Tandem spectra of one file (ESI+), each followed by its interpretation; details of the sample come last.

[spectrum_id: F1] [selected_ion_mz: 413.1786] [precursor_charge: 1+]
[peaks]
123.0419/1.00 (C5H8NaO2+)
209.0788/0.62 (C9H14NaO4+)
97.0650/0.49 (C6H9O+)
223.0945/0.38 (C10H16NaO4+)
123.0807/0.34
113.0599/0.33 (C6H9O2+)
137.0577/0.33 (C6H10NaO2+)
99.0442/0.25 (C5H7O2+)
109.0651/0.24 (C7H9O+)
74.0968/0.20
101.0599/0.18 (C5H9O2+)
169.0861/0.16 (C9H13O3+)
251.0897/0.16 (C11H16NaO5+)
283.1152/0.15 (C12H20NaO6+)
//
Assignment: C18H30NaO9+; most likely C18H30O9 as [M+Na]+. No structure assigned. Estimated probability 0.87. Retention 3.7 min.

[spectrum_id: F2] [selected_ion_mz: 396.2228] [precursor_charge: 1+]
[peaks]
97.0649/1.00 (C6H9O+)
209.0789/0.65
99.0441/0.54 (C5H7O2+)
123.0808/0.46
113.0599/0.40 (C6H9O2+)
101.0599/0.33 (C5H9O2+)
71.0495/0.29 (C4H7O+)
177.0889/0.28
59.0497/0.28 (C3H7O+)
111.0807/0.25 (C7H11O+)
57.0340/0.25 (C3H5O+)
73.0652/0.22 (C4H9O+)
55.0548/0.20 (C4H7+)
115.0755/0.20 (C6H11O2+)
//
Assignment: C17H34NO9+; most likely C17H30O9 as [M+NH4]+. No structure assigned. Estimated probability 0.80. Retention 3.7 min.

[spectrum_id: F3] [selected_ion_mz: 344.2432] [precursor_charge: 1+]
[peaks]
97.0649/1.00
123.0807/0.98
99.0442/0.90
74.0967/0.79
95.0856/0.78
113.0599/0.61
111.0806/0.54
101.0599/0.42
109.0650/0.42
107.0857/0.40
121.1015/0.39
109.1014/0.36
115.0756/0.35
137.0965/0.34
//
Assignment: Candidate ion formulas, none certain: C18H34NO5+ (100% of fragment height). Assuming C18H34NO5+: main product ions: 115.0756 C6H11O2+, 113.0599 C6H9O2+, 111.0806 C7H11O+, 109.1014 C8H13+, 109.0650 C7H9O+, 107.0857 C8H11+, 101.0599 C5H9O2+, 99.0442 C5H7O2+, 97.0649 C6H9O+, 95.0856 C7H11+, 74.0967 C4H12N+. Retention 3.7 min.

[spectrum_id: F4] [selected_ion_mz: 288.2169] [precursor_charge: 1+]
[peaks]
123.0807/1.00
111.0806/0.80 (C7H11O+)
99.0441/0.75 (C5H7O2+)
97.0649/0.65 (C6H9O+)
113.0599/0.61 (C6H9O2+)
151.1120/0.58 (C10H15O+)
149.1327/0.58 (C11H17+)
147.1171/0.58 (C11H15+)
109.1014/0.54 (C8H13+)
125.0964/0.53 (C8H13O+)
95.0856/0.48 (C7H11+)
121.1014/0.47
193.1228/0.44 (C12H17O2+ (loss of C3H13NO2))
211.1333/0.44 (C12H19O3+ (loss of C3H11NO))
//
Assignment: Tentative composition C15H30NO4+. Estimated probability 0.80. Retention 3.8 min.

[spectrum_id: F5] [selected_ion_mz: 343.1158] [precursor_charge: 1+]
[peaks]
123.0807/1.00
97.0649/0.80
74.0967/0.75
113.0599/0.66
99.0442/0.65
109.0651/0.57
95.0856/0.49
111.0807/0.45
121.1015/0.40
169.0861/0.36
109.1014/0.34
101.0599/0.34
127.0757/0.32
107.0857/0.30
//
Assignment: By mass alone: 127.0757 C7H11O2+, 113.0599 C6H9O2+, 111.0807 C7H11O+, 109.1014 C8H13+, 109.0651 C7H9O+, 107.0857 C8H11+, 101.0599 C5H9O2+, 99.0442 C5H7O2+, 97.0649 C6H9O+, 95.0856 C7H11+, 74.0967 C4H12N+. Retention 3.8 min.

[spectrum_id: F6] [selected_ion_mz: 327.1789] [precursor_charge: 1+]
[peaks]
123.0807/1.00
97.0650/0.60 (C6H9O+)
99.0441/0.44 (C5H7O2+)
113.0599/0.42 (C6H9O2+)
123.0418/0.42
137.0574/0.41
107.0857/0.37 (C8H11+)
111.0806/0.35 (C7H11O+)
109.0650/0.35 (C7H9O+)
121.1014/0.34
95.0856/0.34 (C7H11+)
137.0965/0.34
121.0623/0.31
101.0598/0.30 (C5H9O2+)
//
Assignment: Tentative composition C17H27O6+. This scan alone may not settle the call. Estimated probability 0.76. Retention 3.7 min.

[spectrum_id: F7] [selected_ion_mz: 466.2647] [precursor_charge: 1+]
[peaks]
97.0649/1.00 (C6H9O+)
99.0442/0.63 (C5H7O2+)
123.0807/0.40
101.0599/0.38 (C5H9O2+)
113.0599/0.36 (C6H9O2+)
115.0756/0.33 (C6H11O2+)
95.0856/0.31 (C7H11+)
57.0340/0.22 (C3H5O+)
109.0651/0.20 (C7H9O+)
55.0548/0.19 (C4H7+)
59.0497/0.19 (C3H7O+)
131.0706/0.18 (C6H11O3+)
69.0703/0.16 (C5H9+)
71.0495/0.15 (C4H7O+)
//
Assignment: C21H40NO10+; most likely C21H36O10 as [M+NH4]+. No structure assigned. Estimated probability 0.75. Retention 3.8 min.

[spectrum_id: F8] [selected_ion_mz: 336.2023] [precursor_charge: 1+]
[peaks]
97.0649/1.00 (C6H9O+)
101.0599/0.66 (C5H9O2+)
131.0706/0.60 (C6H11O3+)
59.0497/0.59 (C3H7O+)
85.0649/0.47 (C5H9O+)
95.0856/0.44 (C7H11+)
55.0548/0.43 (C4H7+)
123.0807/0.37
99.0441/0.37 (C5H7O2+)
57.0340/0.34 (C3H5O+)
115.0756/0.30 (C6H11O2+)
71.0495/0.24 (C4H7O+)
113.0599/0.22 (C6H9O2+)
111.0807/0.21 (C7H11O+)
//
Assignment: C15H30NO7+; most likely C15H26O7 as [M+NH4]+. No structure assigned. Estimated probability 0.84. Retention 3.8 min.

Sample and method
Organism: Mus musculus
MS platform: Q Exactive
Preparation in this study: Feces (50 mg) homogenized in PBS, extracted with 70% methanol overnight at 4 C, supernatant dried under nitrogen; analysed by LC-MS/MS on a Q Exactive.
Sample metadata: material: feces; treatment: mono-colonized with Enterococcus faecalis
Title: Mono-Colonized GF Reporter Mice
